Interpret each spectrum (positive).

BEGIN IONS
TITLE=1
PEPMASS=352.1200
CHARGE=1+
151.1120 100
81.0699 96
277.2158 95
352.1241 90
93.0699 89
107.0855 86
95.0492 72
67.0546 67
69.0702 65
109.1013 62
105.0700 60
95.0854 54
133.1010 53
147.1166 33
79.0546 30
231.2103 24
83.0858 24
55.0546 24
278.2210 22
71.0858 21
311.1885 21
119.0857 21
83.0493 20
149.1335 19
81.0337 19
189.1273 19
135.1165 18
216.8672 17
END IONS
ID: Small ions: 151.1120 C10H15O+, 147.1166 C11H15+, 135.1165 C10H15+, 133.1010 C10H13+, 119.0857 C9H11+, 109.1013 C8H13+, 107.0855 C8H11+, 105.0700 C8H9+, 95.0854 C7H11+, 95.0492 C6H7O+, 93.0699 C7H9+, 83.0858 C6H11+, 83.0493 C5H7O+, 81.0699 C6H9+, 81.0337 C5H5O+, 79.0546 C6H7+, 71.0858 C5H11+, 69.0702 C5H9+, 67.0546 C5H7+, 55.0546 C4H7+. Retention 6.2 min.

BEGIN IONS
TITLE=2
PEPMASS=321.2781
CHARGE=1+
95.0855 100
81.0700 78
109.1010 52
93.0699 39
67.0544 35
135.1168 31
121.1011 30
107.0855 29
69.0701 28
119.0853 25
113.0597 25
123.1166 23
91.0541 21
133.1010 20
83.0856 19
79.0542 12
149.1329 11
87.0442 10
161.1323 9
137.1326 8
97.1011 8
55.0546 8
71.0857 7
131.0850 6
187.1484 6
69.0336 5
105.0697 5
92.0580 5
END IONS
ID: Tentatively the lipid FA 20:2;O methyl ester (C21H38O3, [M+H-H2O]+). Retention 5.6 min.
Peak formulas, by exact mass: 55.0546 C4H7+; 67.0544 C5H7+; 69.0336 C4H5O+; 69.0701 C5H9+; 71.0857 C5H11+; 79.0542 C6H7+; 81.0700 C6H9+; 83.0856 C6H11+; 87.0442 C4H7O2+; 91.0541 C7H7+; 93.0699 C7H9+; 95.0855 C7H11+; 97.1011 C7H13+; 105.0697 C8H9+; 107.0855 C8H11+; 109.1010 C8H13+; 113.0597 C6H9O2+; 119.0853 C9H11+; 121.1011 C9H13+; 123.1166 C9H15+ (loss of C12H22O2); 131.0850 C10H11+ (loss of C11H26O2); 133.1010 C10H13+ (loss of C11H24O2); 135.1168 C10H15+ (loss of C11H22O2); 137.1326 C10H17+ (loss of C11H20O2); 149.1329 C11H17+ (loss of C10H20O2); 161.1323 C12H17+ (loss of C9H20O2)

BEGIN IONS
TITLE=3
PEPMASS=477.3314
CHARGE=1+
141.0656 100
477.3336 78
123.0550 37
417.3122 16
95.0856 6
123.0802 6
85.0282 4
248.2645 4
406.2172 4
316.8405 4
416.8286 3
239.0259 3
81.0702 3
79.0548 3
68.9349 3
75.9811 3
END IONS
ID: Ion formula probably C27H45N2O5+. Retention 5.4 min.
Peak formulas, by exact mass: 85.0282 C4H5O2+; 95.0856 C7H11+; 123.0550 C6H7N2O+; 123.0802 C8H11O+; 141.0656 C6H9N2O2+; 417.3122 C25H41N2O3+ (loss of C2H4O2); 477.3336 C27H45N2O5+ (precursor)

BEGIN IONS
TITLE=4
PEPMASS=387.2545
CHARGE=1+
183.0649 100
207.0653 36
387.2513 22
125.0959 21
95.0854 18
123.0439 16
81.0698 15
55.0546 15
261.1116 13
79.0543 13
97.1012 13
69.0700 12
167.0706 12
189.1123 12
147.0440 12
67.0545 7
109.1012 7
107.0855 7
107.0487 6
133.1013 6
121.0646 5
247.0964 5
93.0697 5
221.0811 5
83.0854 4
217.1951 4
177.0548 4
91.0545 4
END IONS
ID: Small ions: 167.0706 C9H11O3+, 133.1013 C10H13+, 125.0959 C8H13O+, 123.0439 C7H7O2+, 121.0646 C8H9O+, 109.1012 C8H13+, 107.0855 C8H11+, 107.0487 C7H7O+, 97.1012 C7H13+, 95.0854 C7H11+, 81.0698 C6H9+, 79.0543 C6H7+, 69.0700 C5H9+, 67.0545 C5H7+, 55.0546 C4H7+. Retention 6.7 min.

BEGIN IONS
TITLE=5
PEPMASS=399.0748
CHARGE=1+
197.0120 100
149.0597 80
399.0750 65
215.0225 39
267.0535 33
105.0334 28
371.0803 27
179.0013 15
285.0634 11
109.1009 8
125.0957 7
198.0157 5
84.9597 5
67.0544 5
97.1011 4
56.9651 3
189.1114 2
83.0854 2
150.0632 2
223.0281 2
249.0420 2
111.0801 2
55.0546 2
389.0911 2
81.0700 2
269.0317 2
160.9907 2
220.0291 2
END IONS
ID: Losses from the precursor: CO to 371.0803. Small ions: 125.0957 C8H13O+, 109.1009 C8H13+. Retention 5.8 min.

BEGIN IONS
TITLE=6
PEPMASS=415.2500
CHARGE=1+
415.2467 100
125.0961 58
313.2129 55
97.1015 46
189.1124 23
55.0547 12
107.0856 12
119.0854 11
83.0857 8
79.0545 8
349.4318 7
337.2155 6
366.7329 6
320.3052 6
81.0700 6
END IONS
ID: Small ions: 125.0961 C8H13O+, 119.0854 C9H11+, 107.0856 C8H11+, 97.1015 C7H13+, 83.0857 C6H11+, 81.0700 C6H9+, 79.0545 C6H7+, 55.0547 C4H7+. Retention 6.4 min.

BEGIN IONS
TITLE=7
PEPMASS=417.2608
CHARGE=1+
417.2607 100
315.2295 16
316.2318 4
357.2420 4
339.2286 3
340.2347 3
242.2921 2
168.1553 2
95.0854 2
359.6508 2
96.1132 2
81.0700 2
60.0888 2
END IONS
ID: Small ions: 95.0854 C7H11+, 81.0700 C6H9+. Tentative formulas, best first: C23H38NaO5+ (score 0.17, explains 48%). Retention 6.7 min.

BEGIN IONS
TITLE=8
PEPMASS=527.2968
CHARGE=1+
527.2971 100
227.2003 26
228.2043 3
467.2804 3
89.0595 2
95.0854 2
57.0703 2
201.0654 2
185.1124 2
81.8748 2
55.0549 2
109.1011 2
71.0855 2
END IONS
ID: Small ions: 109.1011 C8H13+, 95.0854 C7H11+, 89.0595 C4H9O2+, 71.0855 C5H11+, 57.0703 C4H9+. Retention 6.7 min.

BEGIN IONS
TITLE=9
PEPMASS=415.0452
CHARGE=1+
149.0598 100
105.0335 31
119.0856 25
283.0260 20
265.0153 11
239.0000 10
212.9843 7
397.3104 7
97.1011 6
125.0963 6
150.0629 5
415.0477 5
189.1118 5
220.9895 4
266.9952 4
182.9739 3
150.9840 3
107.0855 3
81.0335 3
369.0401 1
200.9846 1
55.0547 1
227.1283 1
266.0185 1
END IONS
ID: Small ions: 125.0963 C8H13O+, 119.0856 C9H11+, 97.1011 C7H13+. Retention 5.8 min.

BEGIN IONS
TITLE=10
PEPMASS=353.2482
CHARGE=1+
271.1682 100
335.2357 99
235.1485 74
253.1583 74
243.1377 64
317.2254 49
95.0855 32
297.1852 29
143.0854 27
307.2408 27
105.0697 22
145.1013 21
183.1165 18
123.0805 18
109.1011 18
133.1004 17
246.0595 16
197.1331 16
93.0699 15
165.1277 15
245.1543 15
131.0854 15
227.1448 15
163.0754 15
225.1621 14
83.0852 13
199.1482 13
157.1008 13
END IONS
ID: Losses from the precursor: C4H8 to 297.1852. Small ions: 165.1277 C11H17O+, 157.1008 C12H13+, 145.1013 C11H13+, 143.0854 C11H11+, 131.0854 C10H11+, 123.0805 C8H11O+, 109.1011 C8H13+, 105.0697 C8H9+, 95.0855 C7H11+, 93.0699 C7H9+, 83.0852 C6H11+. Retention 4.6 min.

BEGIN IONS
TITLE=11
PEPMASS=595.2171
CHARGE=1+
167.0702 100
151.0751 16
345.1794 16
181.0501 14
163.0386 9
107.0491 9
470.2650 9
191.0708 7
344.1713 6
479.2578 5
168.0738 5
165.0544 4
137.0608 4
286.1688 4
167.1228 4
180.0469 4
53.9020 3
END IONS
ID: Small ions: 167.0702 C9H11O3+, 107.0491 C7H7O+. Retention 4.1 min.

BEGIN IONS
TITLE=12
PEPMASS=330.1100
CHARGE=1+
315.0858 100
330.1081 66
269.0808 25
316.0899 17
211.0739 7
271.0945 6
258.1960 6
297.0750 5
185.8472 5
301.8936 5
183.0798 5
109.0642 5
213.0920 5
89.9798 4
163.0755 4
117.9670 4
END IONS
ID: Tentative formulas, best first: C14H21NO6P+ (score 0.35, explains 52%). Retention 3.9 min.

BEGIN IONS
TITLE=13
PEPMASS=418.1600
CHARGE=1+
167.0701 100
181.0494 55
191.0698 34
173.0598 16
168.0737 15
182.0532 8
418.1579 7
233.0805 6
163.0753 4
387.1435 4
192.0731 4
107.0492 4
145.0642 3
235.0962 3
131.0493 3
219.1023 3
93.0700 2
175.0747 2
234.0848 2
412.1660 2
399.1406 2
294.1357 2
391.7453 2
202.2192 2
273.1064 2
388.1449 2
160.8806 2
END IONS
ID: Tentative formulas, best first: C20H24N3O7+ (score 0.76, explains 86%). Top candidate: [M+H]+ of C20H23N3O7. Assuming C20H24N3O7+: main product ions: 233.0805 C13H13O4+, 191.0698 C11H11O3+, 181.0494 C9H9O4+, 173.0598 C11H9O2+, 167.0701 C9H11O3+, 163.0753 C10H11O2+. Retention 4.7 min.

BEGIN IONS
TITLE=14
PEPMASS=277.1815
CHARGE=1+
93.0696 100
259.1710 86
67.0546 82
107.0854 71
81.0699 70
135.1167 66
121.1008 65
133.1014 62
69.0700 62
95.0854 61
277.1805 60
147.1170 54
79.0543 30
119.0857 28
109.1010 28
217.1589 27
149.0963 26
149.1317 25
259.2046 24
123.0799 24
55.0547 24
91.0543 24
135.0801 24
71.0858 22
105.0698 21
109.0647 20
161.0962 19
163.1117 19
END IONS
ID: Losses from the precursor: H2O to 259.1710. Small ions: 163.1117 C11H15O+, 149.0963 C10H13O+, 147.1170 C11H15+, 135.1167 C10H15+, 135.0801 C9H11O+, 133.1014 C10H13+, 119.0857 C9H11+, 109.1010 C8H13+, 109.0647 C7H9O+, 107.0854 C8H11+, 105.0698 C8H9+, 95.0854 C7H11+, 93.0696 C7H9+, 91.0543 C7H7+, 81.0699 C6H9+, 79.0543 C6H7+, 71.0858 C5H11+, 69.0700 C5H9+, 67.0546 C5H7+, 55.0547 C4H7+. Retention 4.7 min.

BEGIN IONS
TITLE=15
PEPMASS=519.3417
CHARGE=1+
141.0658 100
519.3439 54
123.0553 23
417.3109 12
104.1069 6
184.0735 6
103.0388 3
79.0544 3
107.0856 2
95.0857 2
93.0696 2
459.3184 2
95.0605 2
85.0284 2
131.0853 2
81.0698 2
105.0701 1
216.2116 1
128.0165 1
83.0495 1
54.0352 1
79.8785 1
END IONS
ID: Tentative formulas, best first: C29H47N2O6+ (score 0.60, explains 83%). Assuming C29H47N2O6+: peaks explained: 417.3109 C25H41N2O3+, 141.0658 C6H9N2O2+, 123.0553 C6H7N2O+, 104.1069 C5H14NO+. Retention 5.7 min.

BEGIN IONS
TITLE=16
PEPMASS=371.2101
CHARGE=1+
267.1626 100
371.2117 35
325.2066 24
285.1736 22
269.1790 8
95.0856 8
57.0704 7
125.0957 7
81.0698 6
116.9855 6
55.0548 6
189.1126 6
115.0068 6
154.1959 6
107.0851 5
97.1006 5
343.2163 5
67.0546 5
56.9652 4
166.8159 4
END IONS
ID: Small ions: 125.0957 C8H13O+, 107.0851 C8H11+, 95.0856 C7H11+, 81.0698 C6H9+. Retention 6.2 min.

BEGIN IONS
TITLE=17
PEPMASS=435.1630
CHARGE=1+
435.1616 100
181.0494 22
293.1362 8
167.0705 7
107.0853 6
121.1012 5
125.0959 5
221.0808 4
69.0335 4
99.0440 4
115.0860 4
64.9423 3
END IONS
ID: Small ions: 167.0705 C9H11O3+, 125.0959 C8H13O+, 121.1012 C9H13+, 115.0860 C5H11N2O+, 107.0853 C8H11+, 99.0440 C5H7O2+, 69.0335 C4H5O+. Tentative formulas, best first: C21H24N4NaO5+ (score 0.11, explains 93%). Retention 4.5 min.

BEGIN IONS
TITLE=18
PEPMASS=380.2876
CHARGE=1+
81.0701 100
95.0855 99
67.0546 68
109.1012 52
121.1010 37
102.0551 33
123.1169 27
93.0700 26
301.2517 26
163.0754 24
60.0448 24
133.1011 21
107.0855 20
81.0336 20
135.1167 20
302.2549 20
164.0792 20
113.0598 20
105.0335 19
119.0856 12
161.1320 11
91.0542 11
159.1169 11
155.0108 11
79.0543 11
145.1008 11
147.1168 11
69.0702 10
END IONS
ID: Small ions: 161.1320 C12H17+, 159.1169 C12H15+, 147.1168 C11H15+, 145.1008 C11H13+, 135.1167 C10H15+, 133.1011 C10H13+, 123.1169 C9H15+, 121.1010 C9H13+, 119.0856 C9H11+, 113.0598 C6H9O2+, 109.1012 C8H13+, 107.0855 C8H11+, 102.0551 C4H8NO2+, 95.0855 C7H11+, 93.0700 C7H9+, 91.0542 C7H7+, 81.0701 C6H9+, 81.0336 C5H5O+, 79.0543 C6H7+, 69.0702 C5H9+, 67.0546 C5H7+, 60.0448 C2H6NO+. Retention 6.4 min.

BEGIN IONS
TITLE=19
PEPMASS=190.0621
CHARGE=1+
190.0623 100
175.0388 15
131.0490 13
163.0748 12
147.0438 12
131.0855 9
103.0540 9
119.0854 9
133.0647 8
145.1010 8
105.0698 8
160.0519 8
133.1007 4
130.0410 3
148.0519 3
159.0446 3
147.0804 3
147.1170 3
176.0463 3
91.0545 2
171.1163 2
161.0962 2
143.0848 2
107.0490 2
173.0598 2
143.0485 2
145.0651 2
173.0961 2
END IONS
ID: Reads as calcium adduct ion (CaC5H14N2O3+). Retention 3.9 min.

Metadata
Source: Homo sapiens
Mass spectrometer: Q Exactive
Study design: Human stool metabolomics from healthy adults sampled at baseline and during sleep restriction or sleep loss. Samples were collected at two visits, with repeated injections of each sample. Blanks, wash runs and a standard mix serve as controls.
Run details: time: visit 2; extract: ethanol-water (9:1); treatment: baseline (normal sleep); material: stool; method: C18 reverse phase, positive mode, Q Exactive
Project: ONR Primary - Stool
Keywords: metabolomics, GNPS, Humans, Sleep
Accession: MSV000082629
